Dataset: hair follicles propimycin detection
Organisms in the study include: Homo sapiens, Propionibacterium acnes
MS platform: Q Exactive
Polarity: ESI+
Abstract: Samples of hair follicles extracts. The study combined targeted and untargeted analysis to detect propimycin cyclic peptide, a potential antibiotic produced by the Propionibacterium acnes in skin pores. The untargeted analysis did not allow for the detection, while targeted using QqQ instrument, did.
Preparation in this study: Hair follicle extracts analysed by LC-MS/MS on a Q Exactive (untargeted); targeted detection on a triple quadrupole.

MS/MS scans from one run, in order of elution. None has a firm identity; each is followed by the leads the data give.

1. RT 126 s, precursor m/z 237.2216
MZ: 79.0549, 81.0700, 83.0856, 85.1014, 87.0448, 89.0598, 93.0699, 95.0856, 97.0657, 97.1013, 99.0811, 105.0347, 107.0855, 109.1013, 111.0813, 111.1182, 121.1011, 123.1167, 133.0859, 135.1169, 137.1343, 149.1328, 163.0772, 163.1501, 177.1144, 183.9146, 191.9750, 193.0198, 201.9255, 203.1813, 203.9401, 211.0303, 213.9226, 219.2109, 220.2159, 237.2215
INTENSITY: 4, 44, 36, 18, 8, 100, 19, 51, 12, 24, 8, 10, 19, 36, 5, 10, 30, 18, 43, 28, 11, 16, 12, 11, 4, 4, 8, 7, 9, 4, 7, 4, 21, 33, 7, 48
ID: Ion formula probably C16H29O+.
Fragment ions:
- 79.0549 C6H7+ loss of C10H22O
- 81.0700 C6H9+ loss of C10H20O
- 83.0856 C6H11+ loss of C10H18O
- 85.1014 C6H13+ loss of C10H16O
- 93.0699 C7H9+ loss of C9H20O
- 95.0856 C7H11+ loss of C9H18O
- 97.0657 C6H9O+ loss of C10H20
- 97.1013 C7H13+ loss of C9H16O
- 99.0811 C6H11O+ loss of C10H18
- 107.0855 C8H11+ loss of C8H18O
- 109.1013 C8H13+ loss of C8H16O
- 111.0813 C7H11O+ loss of C9H18
- 149.1328 C11H17+ loss of C5H12O
- 219.2109 C16H27+ loss of H2O
- 237.2215 C16H29O+ (precursor)

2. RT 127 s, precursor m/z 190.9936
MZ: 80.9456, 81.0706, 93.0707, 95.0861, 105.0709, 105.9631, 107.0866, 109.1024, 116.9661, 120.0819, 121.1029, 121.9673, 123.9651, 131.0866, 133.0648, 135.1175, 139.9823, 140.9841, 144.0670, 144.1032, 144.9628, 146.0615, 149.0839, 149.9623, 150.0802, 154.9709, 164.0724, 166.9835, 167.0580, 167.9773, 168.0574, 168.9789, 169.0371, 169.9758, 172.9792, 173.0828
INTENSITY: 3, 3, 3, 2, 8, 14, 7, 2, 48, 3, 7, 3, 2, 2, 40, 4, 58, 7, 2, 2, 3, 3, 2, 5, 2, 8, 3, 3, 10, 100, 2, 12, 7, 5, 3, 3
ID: Reads as inorganic or metal-containing ion.

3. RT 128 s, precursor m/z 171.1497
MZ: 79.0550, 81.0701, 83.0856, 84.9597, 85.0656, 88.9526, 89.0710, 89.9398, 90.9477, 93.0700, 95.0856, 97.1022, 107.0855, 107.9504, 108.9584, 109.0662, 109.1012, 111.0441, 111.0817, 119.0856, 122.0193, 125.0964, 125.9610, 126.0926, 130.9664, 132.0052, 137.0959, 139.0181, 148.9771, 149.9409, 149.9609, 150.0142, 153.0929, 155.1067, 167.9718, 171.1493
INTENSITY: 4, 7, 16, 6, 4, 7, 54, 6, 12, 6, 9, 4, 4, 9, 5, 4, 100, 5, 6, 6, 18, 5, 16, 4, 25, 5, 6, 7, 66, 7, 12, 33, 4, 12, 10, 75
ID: Ion formula probably C9H19N2O+.

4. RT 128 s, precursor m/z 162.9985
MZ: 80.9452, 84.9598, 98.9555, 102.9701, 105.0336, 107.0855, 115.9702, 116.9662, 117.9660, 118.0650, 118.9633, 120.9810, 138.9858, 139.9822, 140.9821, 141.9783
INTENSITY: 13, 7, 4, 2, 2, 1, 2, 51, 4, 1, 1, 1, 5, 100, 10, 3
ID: Reads as inorganic or metal-containing ion.

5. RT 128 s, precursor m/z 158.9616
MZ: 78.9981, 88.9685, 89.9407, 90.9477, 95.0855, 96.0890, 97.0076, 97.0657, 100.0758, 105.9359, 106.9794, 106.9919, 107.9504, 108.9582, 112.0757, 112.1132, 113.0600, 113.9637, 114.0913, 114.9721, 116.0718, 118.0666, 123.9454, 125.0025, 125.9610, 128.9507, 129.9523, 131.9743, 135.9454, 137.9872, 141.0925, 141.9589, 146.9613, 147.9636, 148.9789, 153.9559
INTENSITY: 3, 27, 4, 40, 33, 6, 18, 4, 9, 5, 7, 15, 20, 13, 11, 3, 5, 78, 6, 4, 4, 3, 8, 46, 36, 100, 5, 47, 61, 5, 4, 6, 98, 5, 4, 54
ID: Reads as inorganic or metal-containing ion.

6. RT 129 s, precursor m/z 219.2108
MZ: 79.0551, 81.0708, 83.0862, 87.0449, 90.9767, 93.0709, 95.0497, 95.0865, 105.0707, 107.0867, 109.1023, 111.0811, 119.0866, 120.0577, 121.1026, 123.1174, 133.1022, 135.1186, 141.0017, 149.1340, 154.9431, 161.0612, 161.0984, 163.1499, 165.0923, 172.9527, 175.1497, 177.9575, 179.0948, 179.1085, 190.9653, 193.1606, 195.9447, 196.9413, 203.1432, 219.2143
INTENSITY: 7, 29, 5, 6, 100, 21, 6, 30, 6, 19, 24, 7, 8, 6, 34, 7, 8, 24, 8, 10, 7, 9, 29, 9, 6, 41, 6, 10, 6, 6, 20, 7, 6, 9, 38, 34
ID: Ion formula C16H27+; adduct and structure open. This scan alone may not settle the call.

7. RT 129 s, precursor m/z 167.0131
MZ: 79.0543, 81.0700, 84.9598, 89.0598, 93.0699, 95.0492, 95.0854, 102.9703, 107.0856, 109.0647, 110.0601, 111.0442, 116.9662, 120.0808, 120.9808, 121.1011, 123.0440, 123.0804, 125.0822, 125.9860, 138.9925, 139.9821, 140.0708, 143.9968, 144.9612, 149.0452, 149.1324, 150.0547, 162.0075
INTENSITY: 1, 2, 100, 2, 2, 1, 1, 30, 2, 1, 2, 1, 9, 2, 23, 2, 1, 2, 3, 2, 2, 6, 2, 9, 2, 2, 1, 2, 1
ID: Reads as inorganic or metal-containing ion.

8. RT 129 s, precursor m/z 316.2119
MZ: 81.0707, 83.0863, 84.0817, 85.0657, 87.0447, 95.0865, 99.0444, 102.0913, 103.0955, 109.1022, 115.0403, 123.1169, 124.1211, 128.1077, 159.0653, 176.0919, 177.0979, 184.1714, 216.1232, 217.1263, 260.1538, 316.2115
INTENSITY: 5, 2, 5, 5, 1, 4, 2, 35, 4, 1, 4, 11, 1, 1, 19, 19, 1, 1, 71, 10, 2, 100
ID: Tentatively COC(=O)CCC(=O)OCCN1C(C)(C)CC(O)CC1(C)C (C16H29NO5, [M+H]+).
Candidates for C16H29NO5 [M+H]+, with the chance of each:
- COC(=O)CCC(=O)OCCN1C(C)(C)CC(O)CC1(C)C: 64%
- C=C(CC(=O)OC)OOCCN1C(C)(C)CC(O)CC1(C)C: 6%
- COC(=O)CCC(=O)OCCN1C(C)(C)CCC(O)C1(C)C: 3%
- something else: 27%
Fragment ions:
- 81.0707 C6H9+
- 84.0817 C5H10N+
- 85.0657 C5H9O+
- 95.0865 C7H11+
- 102.0913 C5H12NO+
- 159.0653 C7H11O4+ loss of C9H19NO
- 176.0919 C7H14NO4+ loss of C9H16O
- 216.1232 C10H18NO4+ loss of C6H12O
- 316.2115 C16H30NO5+ (precursor)

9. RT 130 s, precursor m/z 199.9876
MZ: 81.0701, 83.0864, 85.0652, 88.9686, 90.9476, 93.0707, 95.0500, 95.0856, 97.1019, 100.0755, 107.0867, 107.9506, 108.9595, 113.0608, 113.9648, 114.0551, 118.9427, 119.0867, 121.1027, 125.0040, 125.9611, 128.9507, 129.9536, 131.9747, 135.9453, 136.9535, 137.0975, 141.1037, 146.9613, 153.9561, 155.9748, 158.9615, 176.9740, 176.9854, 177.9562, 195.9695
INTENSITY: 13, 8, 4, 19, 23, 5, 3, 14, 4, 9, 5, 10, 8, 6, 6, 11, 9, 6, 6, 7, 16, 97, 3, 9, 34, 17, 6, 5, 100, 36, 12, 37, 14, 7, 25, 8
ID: Reads as inorganic or metal-containing ion.

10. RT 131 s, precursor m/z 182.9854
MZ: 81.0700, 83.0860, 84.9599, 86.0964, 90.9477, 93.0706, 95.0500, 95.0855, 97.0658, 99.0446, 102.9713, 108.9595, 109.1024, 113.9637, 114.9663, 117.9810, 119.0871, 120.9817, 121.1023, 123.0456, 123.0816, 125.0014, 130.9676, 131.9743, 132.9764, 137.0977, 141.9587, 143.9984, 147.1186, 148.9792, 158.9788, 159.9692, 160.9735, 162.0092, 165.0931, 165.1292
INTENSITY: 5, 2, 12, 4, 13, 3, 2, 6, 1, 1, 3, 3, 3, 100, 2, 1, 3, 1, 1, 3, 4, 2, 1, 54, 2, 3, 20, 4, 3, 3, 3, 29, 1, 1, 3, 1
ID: Reads as inorganic or metal-containing ion.

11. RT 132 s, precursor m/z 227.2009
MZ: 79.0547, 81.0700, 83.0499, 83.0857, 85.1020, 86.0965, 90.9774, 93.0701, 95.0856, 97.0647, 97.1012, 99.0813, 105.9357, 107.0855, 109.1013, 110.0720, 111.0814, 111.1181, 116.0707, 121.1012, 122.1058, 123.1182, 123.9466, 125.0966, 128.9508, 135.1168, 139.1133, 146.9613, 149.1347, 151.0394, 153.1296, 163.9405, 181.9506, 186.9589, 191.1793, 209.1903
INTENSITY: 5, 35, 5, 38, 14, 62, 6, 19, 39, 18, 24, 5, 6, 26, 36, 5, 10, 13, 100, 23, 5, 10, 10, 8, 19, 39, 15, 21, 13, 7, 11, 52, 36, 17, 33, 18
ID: Mass differences fit H2O to 209.1903, 2 H2O to 191.1793. By mass alone: 125.0966 C8H13O+, 111.0814 C7H11O+, 109.1013 C8H13+, 97.1012 C7H13+, 95.0856 C7H11+, 85.1020 C6H13+, 83.0857 C6H11+, 81.0700 C6H9+.

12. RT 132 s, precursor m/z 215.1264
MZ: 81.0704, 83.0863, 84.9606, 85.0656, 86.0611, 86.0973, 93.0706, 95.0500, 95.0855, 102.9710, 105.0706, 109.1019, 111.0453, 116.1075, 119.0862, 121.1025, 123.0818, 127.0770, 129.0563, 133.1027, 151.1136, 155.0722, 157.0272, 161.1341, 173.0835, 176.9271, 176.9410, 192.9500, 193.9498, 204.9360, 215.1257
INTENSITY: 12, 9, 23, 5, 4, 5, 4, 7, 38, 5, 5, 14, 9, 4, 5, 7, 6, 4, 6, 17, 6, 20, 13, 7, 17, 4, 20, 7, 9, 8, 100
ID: By mass alone: 95.0855 C7H11+, 86.0973 C5H12N+, 81.0704 C6H9+.

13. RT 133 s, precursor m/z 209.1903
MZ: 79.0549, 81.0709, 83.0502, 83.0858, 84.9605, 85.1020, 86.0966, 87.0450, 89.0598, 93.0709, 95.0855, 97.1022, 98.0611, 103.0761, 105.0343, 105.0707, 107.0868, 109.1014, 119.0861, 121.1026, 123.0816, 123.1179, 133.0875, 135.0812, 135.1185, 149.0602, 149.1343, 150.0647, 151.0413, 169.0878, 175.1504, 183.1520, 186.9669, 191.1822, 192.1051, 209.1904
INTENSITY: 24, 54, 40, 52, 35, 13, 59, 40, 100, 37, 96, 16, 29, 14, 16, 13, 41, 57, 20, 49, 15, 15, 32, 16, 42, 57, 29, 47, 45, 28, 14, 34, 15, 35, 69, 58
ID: By mass alone: 109.1014 C8H13+, 95.0855 C7H11+, 93.0709 C7H9+, 85.1020 C6H13+, 83.0858 C6H11+, 81.0709 C6H9+, 79.0549 C6H7+.

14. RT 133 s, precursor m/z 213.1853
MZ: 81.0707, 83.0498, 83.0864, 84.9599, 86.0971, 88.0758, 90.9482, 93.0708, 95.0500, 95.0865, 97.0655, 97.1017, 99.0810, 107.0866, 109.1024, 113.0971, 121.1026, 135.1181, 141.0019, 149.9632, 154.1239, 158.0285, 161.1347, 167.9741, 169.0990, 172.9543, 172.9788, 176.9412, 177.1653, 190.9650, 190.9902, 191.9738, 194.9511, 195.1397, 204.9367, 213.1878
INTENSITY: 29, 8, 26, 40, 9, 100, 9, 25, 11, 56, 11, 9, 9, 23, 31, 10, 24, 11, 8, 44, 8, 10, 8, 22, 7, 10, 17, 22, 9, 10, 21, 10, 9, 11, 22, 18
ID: Likely formula C13H24O2 ([M+H]+, ion C13H25O2+). Some main peaks are unassigned, so the spectrum may be mixed.

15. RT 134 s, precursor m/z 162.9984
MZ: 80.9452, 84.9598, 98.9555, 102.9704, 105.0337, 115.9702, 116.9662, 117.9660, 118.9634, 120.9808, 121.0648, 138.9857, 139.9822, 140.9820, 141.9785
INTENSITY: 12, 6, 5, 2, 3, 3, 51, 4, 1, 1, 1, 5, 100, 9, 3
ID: Reads as inorganic or metal-containing ion.

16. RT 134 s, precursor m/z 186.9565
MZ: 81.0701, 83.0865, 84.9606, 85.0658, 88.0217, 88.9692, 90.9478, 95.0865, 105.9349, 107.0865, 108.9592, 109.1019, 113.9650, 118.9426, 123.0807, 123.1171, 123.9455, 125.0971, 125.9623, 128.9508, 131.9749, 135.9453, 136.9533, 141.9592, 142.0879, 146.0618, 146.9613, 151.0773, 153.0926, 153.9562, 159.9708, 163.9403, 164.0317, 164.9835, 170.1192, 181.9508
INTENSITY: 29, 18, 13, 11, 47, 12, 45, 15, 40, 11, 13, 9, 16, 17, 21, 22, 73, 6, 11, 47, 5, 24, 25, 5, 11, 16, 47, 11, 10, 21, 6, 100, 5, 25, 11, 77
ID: Reads as inorganic or metal-containing ion.
